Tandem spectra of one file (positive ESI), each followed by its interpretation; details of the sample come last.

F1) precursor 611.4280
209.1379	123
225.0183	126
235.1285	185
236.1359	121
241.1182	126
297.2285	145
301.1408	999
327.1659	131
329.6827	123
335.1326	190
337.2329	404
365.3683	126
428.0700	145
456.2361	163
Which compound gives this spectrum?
Best ion formula, uncertain: C36H60NaO6+. This ion alone may not settle the call. Confidence 0.71. RT = 6.2 min.
Peaks: m/z 209.1379 C9H21O5+; m/z 235.1285 C12H20NaO3+; m/z 241.1182 C14H18NaO2+; m/z 337.2329 C18H34NaO4+

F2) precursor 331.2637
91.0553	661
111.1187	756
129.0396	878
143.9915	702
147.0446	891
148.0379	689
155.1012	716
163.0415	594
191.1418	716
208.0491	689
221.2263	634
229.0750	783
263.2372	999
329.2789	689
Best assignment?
Best ion formula, uncertain: C22H35O2+. RT = 6.4 min

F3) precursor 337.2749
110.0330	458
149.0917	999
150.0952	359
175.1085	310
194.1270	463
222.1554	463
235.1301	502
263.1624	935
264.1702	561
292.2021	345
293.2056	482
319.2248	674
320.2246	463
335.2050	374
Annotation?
Best ion formula, uncertain: C21H37O3+. A better scan would help confirm this. Some main peaks are unassigned, so the spectrum may be mixed. RT = 7.3 min

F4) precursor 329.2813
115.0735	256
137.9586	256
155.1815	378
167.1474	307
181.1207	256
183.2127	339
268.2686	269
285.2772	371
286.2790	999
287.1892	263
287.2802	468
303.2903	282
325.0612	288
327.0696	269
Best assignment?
Best ion formula, uncertain: C21H38NaO+. This ion alone may not settle the call. RT = 9.8 min

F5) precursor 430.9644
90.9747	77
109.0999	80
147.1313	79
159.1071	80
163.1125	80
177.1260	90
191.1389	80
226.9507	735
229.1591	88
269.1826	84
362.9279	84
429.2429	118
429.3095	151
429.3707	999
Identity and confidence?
Likely inorganic or metal-containing ion. A better scan would help confirm this. Confidence 0.59. RT = 10.4 min

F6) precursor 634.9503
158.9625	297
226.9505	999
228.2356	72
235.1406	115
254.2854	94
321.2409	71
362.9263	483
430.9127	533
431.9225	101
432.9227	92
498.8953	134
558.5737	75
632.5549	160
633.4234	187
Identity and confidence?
Likely inorganic or metal-containing ion. A better scan would help confirm this. Confidence 0.75. RT = 11.8 min

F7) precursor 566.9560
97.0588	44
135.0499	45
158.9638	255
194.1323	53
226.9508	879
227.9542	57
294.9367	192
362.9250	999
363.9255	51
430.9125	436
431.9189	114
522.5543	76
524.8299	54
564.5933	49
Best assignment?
Likely inorganic or metal-containing ion. Confidence 0.80. RT = 12.1 min

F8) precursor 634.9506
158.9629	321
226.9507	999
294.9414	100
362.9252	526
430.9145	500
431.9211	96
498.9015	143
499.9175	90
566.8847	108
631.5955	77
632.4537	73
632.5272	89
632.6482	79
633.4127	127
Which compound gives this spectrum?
Likely inorganic or metal-containing ion. Confidence 0.80. RT = 12.3 min

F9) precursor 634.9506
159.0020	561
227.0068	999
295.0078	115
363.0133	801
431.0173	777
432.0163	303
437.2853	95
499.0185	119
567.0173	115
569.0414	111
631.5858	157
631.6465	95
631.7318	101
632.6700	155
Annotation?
Likely inorganic or metal-containing ion. A better scan would help confirm this. Confidence 0.78. RT = 12.3 min

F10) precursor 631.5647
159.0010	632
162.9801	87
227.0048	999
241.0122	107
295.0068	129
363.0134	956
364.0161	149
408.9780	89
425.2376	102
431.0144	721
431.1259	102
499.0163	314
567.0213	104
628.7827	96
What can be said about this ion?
Best ion formula, uncertain: C41H75O4+. Some main peaks are unassigned, so the spectrum may be mixed. RT = 12.4 min

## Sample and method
Organism: Cyanobacteria
Acquired on: maXis
Preparation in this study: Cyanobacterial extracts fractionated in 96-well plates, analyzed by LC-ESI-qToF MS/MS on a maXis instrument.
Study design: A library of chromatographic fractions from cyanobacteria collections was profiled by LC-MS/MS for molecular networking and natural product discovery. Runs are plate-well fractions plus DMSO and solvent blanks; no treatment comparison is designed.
Method: LC-ESI-qToF MS/MS, maXis
Dataset: Cyanobacteria
MassIVE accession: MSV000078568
